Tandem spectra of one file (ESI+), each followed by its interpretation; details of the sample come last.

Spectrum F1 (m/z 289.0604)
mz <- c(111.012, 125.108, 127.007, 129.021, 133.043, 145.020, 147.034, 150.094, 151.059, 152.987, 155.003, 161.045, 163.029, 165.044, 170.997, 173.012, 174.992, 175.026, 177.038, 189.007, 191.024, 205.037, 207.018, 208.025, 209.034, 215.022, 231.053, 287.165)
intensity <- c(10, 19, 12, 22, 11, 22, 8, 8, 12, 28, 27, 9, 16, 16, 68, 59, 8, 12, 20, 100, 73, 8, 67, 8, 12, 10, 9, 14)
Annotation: Reads as metal adduct ion. Confidence 0.63. RT 0.4 min.

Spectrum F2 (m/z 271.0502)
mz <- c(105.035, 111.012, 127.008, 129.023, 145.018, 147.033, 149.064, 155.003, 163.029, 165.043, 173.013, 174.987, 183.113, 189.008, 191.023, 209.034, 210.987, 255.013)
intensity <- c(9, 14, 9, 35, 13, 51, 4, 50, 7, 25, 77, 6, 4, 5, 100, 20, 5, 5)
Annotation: Reads as metal adduct ion. Confidence 0.62. RT 0.5 min.

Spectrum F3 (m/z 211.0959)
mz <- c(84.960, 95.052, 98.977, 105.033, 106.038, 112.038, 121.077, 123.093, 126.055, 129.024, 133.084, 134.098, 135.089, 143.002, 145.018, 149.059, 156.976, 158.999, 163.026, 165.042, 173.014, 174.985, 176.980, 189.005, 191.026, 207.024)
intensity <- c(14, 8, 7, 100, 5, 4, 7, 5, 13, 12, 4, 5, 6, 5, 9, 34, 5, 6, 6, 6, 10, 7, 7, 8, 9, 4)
ann <- c(NA, NA, NA, "C7H5O+", NA, NA, NA, NA, NA, NA, NA, NA, NA, NA, NA, "C9H9O2+ (loss of C2H6O2)", NA, NA, NA, NA, NA, NA, NA, NA, NA, NA)
Annotation: Tentative composition C11H15O4+. Confidence 0.62. RT 0.5 min.
Ranked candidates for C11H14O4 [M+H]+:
2-(2-Hydroxyethoxy)ethyl benzoate, O=C(OCCOCCO)c1ccccc1 (0.29)
something else (0.71)

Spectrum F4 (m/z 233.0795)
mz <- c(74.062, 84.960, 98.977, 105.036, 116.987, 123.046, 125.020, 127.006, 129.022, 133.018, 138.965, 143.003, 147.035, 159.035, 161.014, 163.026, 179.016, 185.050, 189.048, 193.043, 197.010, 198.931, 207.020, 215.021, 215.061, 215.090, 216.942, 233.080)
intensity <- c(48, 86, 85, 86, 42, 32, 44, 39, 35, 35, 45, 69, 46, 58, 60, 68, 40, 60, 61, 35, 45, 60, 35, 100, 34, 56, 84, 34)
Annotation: Tentative composition C11H14NaO4+. Another ion of the same compound would help confirm this. Some main peaks are unassigned, so the spectrum may be mixed. RT 0.6 min.

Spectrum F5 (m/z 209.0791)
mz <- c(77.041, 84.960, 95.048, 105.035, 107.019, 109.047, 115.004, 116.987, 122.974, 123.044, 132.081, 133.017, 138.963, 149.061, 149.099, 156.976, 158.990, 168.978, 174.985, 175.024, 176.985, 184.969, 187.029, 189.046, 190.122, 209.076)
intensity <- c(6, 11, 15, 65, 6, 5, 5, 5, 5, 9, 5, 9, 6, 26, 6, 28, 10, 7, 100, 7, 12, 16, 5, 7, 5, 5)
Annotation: Reads as inorganic or metal-containing ion. This scan alone may not settle the call. Confidence 0.77. RT 0.8 min.

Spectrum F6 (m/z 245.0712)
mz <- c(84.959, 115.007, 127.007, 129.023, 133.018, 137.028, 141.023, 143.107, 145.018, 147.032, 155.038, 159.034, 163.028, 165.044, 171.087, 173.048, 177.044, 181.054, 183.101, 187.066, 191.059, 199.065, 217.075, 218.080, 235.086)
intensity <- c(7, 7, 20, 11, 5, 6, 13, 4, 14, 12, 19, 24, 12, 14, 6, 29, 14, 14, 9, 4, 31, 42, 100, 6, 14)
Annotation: Precursor loses CO to 217.075, CH2O2 to 199.065, CH2O2 + H2O to 181.054. Tentative formulas, best first: C8H13N4O3S+, score 0.64. Top candidate: [M+H]+ of C8H12N4O3S. If C8H13N4O3S+: assigned ions: 217.075 C7H13N4O2S+, 199.065 C7H11N4OS+, 191.059 C5H11N4O2S+, 181.054 C7H9N4S+, 177.044 C4H9N4O2S+, 173.048 C5H9N4OS+, 171.087 C6H11N4O2+, 159.034 C4H7N4OS+, 155.038 C5H7N4S+, 141.023 C4H5N4S+, 137.028 C4H9O3S+. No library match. RT 0.9 min.

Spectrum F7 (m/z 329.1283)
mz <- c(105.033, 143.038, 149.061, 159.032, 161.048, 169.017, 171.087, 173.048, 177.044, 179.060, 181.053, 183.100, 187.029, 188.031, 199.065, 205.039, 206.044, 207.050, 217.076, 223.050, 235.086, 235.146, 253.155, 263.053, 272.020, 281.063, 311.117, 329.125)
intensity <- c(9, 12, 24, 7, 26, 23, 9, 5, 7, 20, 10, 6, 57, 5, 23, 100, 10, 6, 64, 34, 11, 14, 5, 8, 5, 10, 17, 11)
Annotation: Reads as metal adduct ion. Confidence 0.60. RT 1.0 min.

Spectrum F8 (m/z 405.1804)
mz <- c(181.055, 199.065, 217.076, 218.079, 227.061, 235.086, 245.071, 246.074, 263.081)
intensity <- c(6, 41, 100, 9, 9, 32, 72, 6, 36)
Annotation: Tentative formulas, best first: C16H29N4O6S+, score 0.12. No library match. RT 1.0 min.

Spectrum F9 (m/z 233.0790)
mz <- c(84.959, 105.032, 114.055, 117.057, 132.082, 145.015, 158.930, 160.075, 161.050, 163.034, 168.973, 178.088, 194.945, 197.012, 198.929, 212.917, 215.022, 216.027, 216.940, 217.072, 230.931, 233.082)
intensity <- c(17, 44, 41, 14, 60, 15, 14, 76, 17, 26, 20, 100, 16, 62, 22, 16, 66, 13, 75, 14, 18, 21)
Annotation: Composition C11H14NaO4+; not identified further. Another ion of the same compound would help confirm this. Some main peaks are unassigned, so the spectrum may be mixed. RT 1.1 min.

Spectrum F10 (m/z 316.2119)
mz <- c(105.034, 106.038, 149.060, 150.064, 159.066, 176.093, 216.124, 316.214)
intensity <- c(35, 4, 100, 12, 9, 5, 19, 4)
ann <- c("C7H5O+", NA, "C9H9O2+", NA, "C7H11O4+", "C7H14NO4+", "C10H18NO4+", "C16H30NO5+ precursor")
Annotation: Tentative composition C16H30NO5+. This scan alone may not settle the call. Confidence 0.65. RT 1.4 min.
Ranked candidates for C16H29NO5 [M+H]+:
COC(=O)CCC(=O)OCCN1C(C)(C)CC(O)CC1(C)C (0.23)
something else (0.77)

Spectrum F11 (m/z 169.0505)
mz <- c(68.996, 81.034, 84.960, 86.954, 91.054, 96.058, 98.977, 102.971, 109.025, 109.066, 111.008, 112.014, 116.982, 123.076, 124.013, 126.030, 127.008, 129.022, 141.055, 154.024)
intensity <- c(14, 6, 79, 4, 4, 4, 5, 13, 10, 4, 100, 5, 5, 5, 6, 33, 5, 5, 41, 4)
ann <- c("C3HO2+", "C5H5O+ (loss of C3H4O3)", NA, NA, "C7H7+ (loss of CH2O4)", NA, NA, NA, NA, NA, "C5H3O3+ (loss of C3H6O)", NA, NA, NA, NA, NA, NA, NA, "C7H9O3+ (loss of CO)", NA)
Annotation: Tentatively 2,6-Dimethoxyquinone, COC1=CC(=O)C=C(OC)C1=O (C8H8O4, [M+H]+). Class: Organooxygen compounds. Confidence 0.58. RT 1.5 min.
Ranked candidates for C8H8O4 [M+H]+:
2,6-Dimethoxyquinone, COC1=CC(=O)C=C(OC)C1=O (0.58)
2,5-Dimethoxy-1,4-benzoquinone, COC1=CC(=O)C(OC)=CC1=O (0.14)
4,5-dimethoxycyclohexa-3,5-diene-1,2-dione, COC1=CC(=O)C(=O)C=C1OC (0.05)
3,5-dimethoxycyclohexa-3,5-diene-1,2-dione, COC1=CC(=O)C(=O)C(OC)=C1 (0.04)
something else (0.19)

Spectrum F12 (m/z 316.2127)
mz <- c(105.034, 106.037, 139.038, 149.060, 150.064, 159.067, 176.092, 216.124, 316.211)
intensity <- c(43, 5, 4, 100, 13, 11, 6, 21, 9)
ann <- c("C7H5O+", NA, "C7H7O3+", "C9H9O2+", NA, NA, "C7H14NO4+", "C10H18NO4+", "C16H30NO5+ precursor")
Annotation: Tentative composition C16H30NO5+. This scan alone may not settle the call. Confidence 0.67. RT 1.5 min.
Ranked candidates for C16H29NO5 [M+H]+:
COC(=O)CCC(=O)OCCN1C(C)(C)CC(O)CC1(C)C (0.26)
something else (0.74)

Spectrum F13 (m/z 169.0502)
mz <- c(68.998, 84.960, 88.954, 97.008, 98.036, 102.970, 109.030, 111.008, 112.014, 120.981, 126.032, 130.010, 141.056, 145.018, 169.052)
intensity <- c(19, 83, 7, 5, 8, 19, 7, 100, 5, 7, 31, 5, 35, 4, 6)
ann <- c("C3HO2+", NA, NA, NA, NA, NA, "C6H5O2+ (loss of C2H4O2)", "C5H3O3+ (loss of C3H6O)", NA, NA, NA, NA, "C7H9O3+ (loss of CO)", NA, NA)
Annotation: Tentatively 2,6-Dimethoxyquinone, COC1=CC(=O)C=C(OC)C1=O (C8H8O4, [M+H]+). Class: Organooxygen compounds. Confidence 0.58. RT 1.5 min.
Ranked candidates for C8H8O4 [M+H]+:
2,6-Dimethoxyquinone, COC1=CC(=O)C=C(OC)C1=O (0.58)
2,5-Dimethoxy-1,4-benzoquinone, COC1=CC(=O)C(OC)=CC1=O (0.14)
4,5-dimethoxycyclohexa-3,5-diene-1,2-dione, COC1=CC(=O)C(=O)C=C1OC (0.05)
3,5-dimethoxycyclohexa-3,5-diene-1,2-dione, COC1=CC(=O)C(=O)C(OC)=C1 (0.04)
something else (0.19)

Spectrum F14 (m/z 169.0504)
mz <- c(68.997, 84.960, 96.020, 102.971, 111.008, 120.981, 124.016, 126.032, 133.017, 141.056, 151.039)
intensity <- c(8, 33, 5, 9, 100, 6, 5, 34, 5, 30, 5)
ann <- c("C3HO2+", NA, NA, NA, "C5H3O3+ (loss of C3H6O)", NA, NA, NA, NA, "C7H9O3+ (loss of CO)", "C8H7O3+ (loss of H2O)")
Annotation: Tentatively 2,6-Dimethoxyquinone, COC1=CC(=O)C=C(OC)C1=O (C8H8O4, [M+H]+). Class: Organooxygen compounds. Confidence 0.59. RT 1.8 min.
Ranked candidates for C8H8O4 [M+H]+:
2,6-Dimethoxyquinone, COC1=CC(=O)C=C(OC)C1=O (0.59)
2,5-Dimethoxy-1,4-benzoquinone, COC1=CC(=O)C(OC)=CC1=O (0.14)
4,5-dimethoxycyclohexa-3,5-diene-1,2-dione, COC1=CC(=O)C(=O)C=C1OC (0.05)
3,5-dimethoxycyclohexa-3,5-diene-1,2-dione, COC1=CC(=O)C(=O)C(OC)=C1 (0.04)
something else (0.18)

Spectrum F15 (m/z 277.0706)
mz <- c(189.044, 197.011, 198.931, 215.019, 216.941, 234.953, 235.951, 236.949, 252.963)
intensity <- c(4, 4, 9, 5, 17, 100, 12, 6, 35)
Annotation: Reads as inorganic or metal-containing ion. Confidence 0.80. RT 1.9 min.

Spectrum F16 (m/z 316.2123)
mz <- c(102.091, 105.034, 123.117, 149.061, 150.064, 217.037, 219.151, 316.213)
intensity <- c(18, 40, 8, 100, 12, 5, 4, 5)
ann <- c(NA, "C7H5O+", "C9H15+", "C9H9O2+", NA, NA, NA, "C16H30NO5+ precursor")
Annotation: Tentative composition C16H30NO5+. Confidence 0.66. RT 2.0 min.

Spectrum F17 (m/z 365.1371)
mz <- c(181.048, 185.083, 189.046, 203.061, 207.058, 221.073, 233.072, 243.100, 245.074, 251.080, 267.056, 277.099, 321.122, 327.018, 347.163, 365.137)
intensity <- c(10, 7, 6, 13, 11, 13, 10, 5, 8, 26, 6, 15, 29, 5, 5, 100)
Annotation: Reads as metal adduct ion. Confidence 0.57. RT 2.1 min.

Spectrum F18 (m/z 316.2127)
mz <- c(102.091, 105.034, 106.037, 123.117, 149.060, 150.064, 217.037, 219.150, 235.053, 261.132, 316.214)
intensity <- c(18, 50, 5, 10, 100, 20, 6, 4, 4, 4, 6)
ann <- c("C5H12NO+", "C7H5O+", NA, "C9H15+", "C9H9O2+", NA, NA, NA, NA, NA, "C16H30NO5+ precursor")
Annotation: Tentative composition C16H30NO5+. This scan alone may not settle the call. Confidence 0.83. RT 2.1 min.

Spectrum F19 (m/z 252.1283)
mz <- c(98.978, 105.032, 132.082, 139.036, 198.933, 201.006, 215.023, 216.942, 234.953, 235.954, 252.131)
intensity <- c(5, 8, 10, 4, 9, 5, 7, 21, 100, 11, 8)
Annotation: Tentative composition C12H20NaO4+. What was isolated is the M+1 isotope of that ion. RT 2.2 min.

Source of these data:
Organism or sample type: Homo sapiens
Acquired on: impact
Run details: method: C18 RP-UHPLC, positive mode, Bruker Maxis Impact; material: Urine
Data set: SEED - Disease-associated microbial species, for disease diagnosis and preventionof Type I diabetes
